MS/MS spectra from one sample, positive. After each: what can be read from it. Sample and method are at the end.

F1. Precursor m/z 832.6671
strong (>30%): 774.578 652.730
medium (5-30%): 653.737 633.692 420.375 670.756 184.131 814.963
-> Best ion formula, uncertain: C48H91NNaO8+. Another ion of the same compound would help confirm this. Eluted at 23.6 min.

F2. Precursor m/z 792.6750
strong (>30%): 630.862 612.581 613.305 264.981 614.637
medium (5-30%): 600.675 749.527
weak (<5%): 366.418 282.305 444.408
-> Ion formula C48H90NO7+; adduct and structure open. A better scan would help confirm this. Much of the strong signal is not assigned to this ion. Eluted at 23.6 min.

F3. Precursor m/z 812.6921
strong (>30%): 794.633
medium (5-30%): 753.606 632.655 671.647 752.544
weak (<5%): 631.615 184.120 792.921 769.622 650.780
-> Best ion formula, uncertain: C48H92NO8+. The selected precursor is its M+2 isotope peak. Eluted at 23.7 min.

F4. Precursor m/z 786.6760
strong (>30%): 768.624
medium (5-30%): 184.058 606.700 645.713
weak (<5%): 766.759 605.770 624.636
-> Best ion formula, uncertain: C46H90NO8+. The selected precursor is its M+2 isotope peak. Eluted at 23.7 min.

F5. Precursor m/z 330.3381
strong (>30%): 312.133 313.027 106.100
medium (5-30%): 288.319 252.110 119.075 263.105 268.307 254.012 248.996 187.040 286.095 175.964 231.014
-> Best ion formula, uncertain: C20H44NO2+. Much of the strong signal is not assigned to this ion. Eluted at 23.8 min.

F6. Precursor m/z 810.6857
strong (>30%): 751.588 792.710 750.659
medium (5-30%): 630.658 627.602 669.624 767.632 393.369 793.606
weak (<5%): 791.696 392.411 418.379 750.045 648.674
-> Ion formula C48H92NO8+; adduct and structure open. A better scan would help confirm this. Eluted at 23.8 min.

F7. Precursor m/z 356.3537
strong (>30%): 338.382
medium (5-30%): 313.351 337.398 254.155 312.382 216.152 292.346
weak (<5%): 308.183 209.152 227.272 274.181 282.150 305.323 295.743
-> Ion formula C22H46NO2+; adduct and structure open. Much of the strong signal is not assigned to this ion. Eluted at 23.8 min.

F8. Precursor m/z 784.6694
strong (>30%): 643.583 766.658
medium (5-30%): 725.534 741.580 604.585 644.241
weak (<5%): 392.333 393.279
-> Best ion formula, uncertain: C46H90NO8+. Eluted at 23.8 min.

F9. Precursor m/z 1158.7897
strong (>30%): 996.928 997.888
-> Best ion formula, uncertain: C60H113NNaO18+. Another ion of the same compound would help confirm this. Eluted at 23.9 min.

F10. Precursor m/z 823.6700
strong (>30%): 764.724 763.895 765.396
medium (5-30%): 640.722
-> Ion formula C46H93N2NaO6P+; adduct and structure open. A better scan would help confirm this. Much of the strong signal is not assigned to this ion. Eluted at 24.0 min.

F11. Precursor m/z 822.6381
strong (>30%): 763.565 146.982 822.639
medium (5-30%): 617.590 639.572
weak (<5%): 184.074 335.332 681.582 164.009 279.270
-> C46H90NNaO7P+; most likely C46H90NO7P as [M+Na]+. No structure assigned. Likely class: Glycerophospholipids. Confidence 0.74. Eluted at 24.0 min.
Peak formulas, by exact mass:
146.982: C2H5NaO4P+
335.332: C23H43O+
639.572: C41H76NaO3+ loss of C5H14NO4P
763.565: C43H81NaO7P+ loss of C3H9N
822.639: C46H90NNaO7P+ (precursor)

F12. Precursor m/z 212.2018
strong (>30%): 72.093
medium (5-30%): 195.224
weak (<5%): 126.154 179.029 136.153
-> Best ion formula, uncertain: C13H26NO+. Eluted at 24.0 min.

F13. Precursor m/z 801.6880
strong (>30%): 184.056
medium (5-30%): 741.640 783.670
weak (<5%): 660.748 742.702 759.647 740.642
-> Best ion formula, uncertain: C46H94N2O6P+. A better scan would help confirm this. Much of the strong signal is not assigned to this ion. Eluted at 24.1 min.

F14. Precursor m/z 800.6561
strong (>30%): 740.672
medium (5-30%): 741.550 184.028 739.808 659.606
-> A weak lead: PC O-38:2, C46H90NO7P, [M+H]+. Confidence 0.57. Eluted at 24.1 min.

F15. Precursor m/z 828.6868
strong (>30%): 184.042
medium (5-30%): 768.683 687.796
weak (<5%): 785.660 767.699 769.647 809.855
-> Best ion formula, uncertain: C48H95NO7P+. A better scan would help confirm this. Much of the strong signal is not assigned to this ion. Eluted at 24.1 min.

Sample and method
Sample origin: Homo sapiens
Mass spectrometer: LTQ Orbitrap Velos
Strain: HEK293T
Time: 48 h
Material: cells
Treatment: viral protein orf7b plasmid
Dataset: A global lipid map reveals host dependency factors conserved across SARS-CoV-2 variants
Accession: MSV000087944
